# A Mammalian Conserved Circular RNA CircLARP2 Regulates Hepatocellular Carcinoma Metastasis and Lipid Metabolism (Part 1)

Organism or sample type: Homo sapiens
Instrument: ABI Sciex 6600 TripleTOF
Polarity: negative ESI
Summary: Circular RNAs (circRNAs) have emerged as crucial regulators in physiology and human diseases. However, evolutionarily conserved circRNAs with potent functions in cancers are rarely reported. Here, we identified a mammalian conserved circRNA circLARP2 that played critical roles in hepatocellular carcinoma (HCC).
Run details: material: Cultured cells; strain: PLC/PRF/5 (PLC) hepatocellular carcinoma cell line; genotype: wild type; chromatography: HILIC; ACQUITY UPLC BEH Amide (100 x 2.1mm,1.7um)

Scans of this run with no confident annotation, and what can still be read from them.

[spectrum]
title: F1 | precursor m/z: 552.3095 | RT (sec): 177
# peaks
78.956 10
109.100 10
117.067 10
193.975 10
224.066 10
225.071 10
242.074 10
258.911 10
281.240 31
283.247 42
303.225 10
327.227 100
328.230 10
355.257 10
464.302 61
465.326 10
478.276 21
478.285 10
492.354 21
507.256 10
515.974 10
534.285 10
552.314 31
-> Ion formula C29H47NO7P-; adduct and structure open. A better scan would help confirm this.

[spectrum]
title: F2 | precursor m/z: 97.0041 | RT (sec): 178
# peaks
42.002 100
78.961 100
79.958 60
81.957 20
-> Reads as inorganic or metal-containing ion. Estimated probability 0.80.

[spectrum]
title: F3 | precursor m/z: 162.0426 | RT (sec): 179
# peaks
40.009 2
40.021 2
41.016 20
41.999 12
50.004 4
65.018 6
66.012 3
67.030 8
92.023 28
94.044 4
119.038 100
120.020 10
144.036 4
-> Best ion formula, uncertain: C6H4N5O-. May be an in-source fragment. Much of the strong signal is not assigned to this ion.

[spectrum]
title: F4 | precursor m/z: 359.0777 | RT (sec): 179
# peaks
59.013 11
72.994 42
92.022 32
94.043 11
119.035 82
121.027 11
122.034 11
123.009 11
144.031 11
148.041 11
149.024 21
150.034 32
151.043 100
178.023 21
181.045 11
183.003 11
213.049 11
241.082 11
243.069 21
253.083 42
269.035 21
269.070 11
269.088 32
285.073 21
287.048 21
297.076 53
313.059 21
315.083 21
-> Ion formula C18H15O8-; adduct and structure open. A better scan would help confirm this. Much of the strong signal is not assigned to this ion.

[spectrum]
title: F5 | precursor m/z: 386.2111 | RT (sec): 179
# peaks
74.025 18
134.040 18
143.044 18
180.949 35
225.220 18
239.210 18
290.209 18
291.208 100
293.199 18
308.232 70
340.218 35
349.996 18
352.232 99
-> C18H32N3O4S-; most likely C18H33N3O4S as [M-H]-. No structure assigned. Class: Carboxylic acids and derivatives. Estimated probability 0.85.
Peaks:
- 74.025 = C2H4NO2-
- 134.040 = C3H8N3OS-
- 290.209 = C13H28N3O4- (loss of C5H4S)
- 291.208 = C17H27N2O2- (loss of CH5NO2S)
- 308.232 = C17H30N3O2- (loss of CH2O2S)

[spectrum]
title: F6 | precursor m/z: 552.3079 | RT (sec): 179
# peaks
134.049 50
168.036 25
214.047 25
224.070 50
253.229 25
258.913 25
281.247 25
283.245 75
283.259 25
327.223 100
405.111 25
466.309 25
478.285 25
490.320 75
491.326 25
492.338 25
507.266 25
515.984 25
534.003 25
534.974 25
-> C29H47NO7P-; most likely C29H48NO7P as [M-H]-. No structure assigned. Class: Glycerophospholipids. A better scan would help confirm this. Estimated probability 0.90.
Peaks:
- 214.047 = C5H13NO6P-
- 281.247 = C18H33O2-
- 283.245 = C21H31-
- 466.309 = C26H45NO4P- (loss of C3H2O3)
Ranked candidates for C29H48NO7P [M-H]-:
- CCC=CCC=CCC=CCC=CCC=CCC=CCCC(=O)OCC(O)COP(=O)(O)OCCN(C)C (in silico): 0.12
- not listed: 0.88

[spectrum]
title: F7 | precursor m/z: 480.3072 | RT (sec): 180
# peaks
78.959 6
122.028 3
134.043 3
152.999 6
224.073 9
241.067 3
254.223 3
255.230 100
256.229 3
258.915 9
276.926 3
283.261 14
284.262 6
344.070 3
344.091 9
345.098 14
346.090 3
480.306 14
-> Best ion formula, uncertain: C23H47NO7P-. A better scan would help confirm this. Much of the strong signal is not assigned to this ion.

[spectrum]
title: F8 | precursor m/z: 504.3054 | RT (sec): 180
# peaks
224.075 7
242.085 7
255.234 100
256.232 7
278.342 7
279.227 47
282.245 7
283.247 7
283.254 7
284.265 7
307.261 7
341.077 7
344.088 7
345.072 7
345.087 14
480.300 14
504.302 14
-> C25H47NO7P-; most likely C25H48NO7P as [M-H]-. No structure assigned. Class: Glycerophospholipids. A better scan would help confirm this. Estimated probability 0.82.
Peaks:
- 255.234 = C16H31O2-
- 282.245 = C17H32NO2-

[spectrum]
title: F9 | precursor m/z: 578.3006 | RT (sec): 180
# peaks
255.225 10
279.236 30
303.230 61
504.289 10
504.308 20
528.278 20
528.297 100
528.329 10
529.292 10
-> Best ion formula, uncertain: C28H50ClNO7P-. A better scan would help confirm this.

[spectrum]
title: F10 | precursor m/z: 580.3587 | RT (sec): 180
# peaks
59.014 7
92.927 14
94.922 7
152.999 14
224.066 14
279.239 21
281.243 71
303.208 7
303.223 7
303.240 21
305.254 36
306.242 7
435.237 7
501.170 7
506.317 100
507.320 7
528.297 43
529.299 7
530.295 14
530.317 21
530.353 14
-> Best ion formula, uncertain: C28H55NO9P-. A better scan would help confirm this. Much of the strong signal is not assigned to this ion.

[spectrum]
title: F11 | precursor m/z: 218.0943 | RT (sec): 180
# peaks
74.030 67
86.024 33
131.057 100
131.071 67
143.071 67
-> Best ion formula, uncertain: C11H12N3O2-. A better scan would help confirm this. Much of the strong signal is not assigned to this ion.

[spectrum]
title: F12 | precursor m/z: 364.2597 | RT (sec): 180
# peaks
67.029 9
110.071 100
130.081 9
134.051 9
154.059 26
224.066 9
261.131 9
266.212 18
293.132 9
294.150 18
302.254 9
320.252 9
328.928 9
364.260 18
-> Best ion formula, uncertain: C20H34N3O3-. A better scan would help confirm this.

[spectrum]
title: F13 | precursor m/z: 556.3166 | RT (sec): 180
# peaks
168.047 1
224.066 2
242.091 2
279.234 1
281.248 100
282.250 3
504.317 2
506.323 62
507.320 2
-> Tentatively the lipid LPC 18:1 (C26H52NO7P, [M+Cl]-). Estimated probability 0.56.
Peaks:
- 281.248 = C18H33O2-

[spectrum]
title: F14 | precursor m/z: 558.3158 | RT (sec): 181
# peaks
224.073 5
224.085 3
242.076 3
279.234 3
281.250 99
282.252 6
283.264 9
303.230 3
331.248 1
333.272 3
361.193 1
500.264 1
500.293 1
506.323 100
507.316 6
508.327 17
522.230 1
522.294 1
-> Likely the lipid LPC 18:1 (C26H52NO7P, [M+Cl]-). What was isolated is the M+2 isotope of that ion. Estimated probability 0.75.

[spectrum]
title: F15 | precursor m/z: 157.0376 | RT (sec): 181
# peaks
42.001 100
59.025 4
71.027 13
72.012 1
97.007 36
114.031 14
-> Ion formula C4H5N4O3-; adduct and structure open. A better scan would help confirm this. Much of the strong signal is not assigned to this ion.

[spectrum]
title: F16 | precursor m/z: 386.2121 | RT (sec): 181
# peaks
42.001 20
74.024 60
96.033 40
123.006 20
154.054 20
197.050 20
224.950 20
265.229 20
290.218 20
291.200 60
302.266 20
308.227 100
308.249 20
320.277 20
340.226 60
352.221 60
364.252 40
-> C18H32N3O4S-; most likely C18H33N3O4S as [M-H]-. No structure assigned. Class: Carboxylic acids and derivatives. A better scan would help confirm this. Estimated probability 0.83.
Peaks:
- 74.024 = C2H4NO2-
- 154.054 = C4H12NO3S-
- 265.229 = C16H29N2O-
- 290.218 = C15H32NO2S- (loss of C3N2O2)
- 291.200 = C15H31O3S- (loss of C3HN3O)
- 340.226 = C17H30N3O4- (loss of CH2S)
- 352.221 = C18H30N3O4- (loss of H2S)

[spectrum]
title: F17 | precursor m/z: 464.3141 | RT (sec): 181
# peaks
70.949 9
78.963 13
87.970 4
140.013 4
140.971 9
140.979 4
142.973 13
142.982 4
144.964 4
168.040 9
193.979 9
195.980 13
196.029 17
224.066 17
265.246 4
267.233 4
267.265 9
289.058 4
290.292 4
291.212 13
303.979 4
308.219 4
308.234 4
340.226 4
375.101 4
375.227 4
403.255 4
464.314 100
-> Ion formula C23H47NO6P-; adduct and structure open. A better scan would help confirm this.

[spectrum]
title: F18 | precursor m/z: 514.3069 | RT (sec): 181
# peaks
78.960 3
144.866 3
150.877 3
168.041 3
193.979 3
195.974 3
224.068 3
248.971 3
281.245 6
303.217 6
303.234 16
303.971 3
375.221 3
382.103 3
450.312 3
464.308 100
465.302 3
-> Best ion formula, uncertain: C24H50ClNO6P-. A better scan would help confirm this.

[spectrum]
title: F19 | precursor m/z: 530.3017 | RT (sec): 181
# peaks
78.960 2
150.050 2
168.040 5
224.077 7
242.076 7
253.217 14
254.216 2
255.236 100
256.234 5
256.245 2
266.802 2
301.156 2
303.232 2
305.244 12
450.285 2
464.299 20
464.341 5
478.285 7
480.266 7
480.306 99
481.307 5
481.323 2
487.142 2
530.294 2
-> Ion formula C24H50ClNO7P-; adduct and structure open.
